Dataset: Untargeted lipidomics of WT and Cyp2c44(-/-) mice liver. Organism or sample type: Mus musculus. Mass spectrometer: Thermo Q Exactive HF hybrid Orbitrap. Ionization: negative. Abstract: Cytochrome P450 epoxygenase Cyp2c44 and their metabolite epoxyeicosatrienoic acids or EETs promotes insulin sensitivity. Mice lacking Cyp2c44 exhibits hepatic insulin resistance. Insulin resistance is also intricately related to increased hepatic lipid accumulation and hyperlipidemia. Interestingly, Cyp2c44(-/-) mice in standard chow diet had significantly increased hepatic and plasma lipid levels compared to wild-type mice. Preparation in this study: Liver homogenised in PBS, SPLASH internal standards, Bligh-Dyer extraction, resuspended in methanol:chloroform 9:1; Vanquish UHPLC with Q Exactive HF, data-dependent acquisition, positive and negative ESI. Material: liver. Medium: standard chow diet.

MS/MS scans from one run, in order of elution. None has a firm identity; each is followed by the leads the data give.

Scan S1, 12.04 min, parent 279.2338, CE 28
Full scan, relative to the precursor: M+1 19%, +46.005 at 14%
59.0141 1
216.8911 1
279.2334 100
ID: Tentative composition C18H31O2-. This ion alone may not settle the call.

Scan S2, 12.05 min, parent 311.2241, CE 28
59.0142 6 C2H3O2-
73.0289 6 C3H5O2-
78.0354 6
87.0091 7 C3H3O3-
111.0957 6
160.0112 5
171.1036 6 C9H15O3- loss of C9H16O
223.2081 8 C15H27O- loss of C3H4O3
224.7970 5
267.1960 10 C16H27O3- loss of C2H4O
267.2327 7 C17H31O2- loss of CO2
293.2121 22 C18H29O3- loss of H2O
300.9524 12
311.2234 100 C18H31O4- (precursor)
ID: Ion C18H31O4-, likely [M-H]- of C18H32O4; structure open. The spectrum may be mixed.

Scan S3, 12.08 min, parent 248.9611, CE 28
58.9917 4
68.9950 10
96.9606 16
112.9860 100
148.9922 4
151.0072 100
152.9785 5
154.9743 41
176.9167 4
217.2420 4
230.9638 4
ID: Reads as inorganic or metal-containing ion. The spectrum may be mixed.
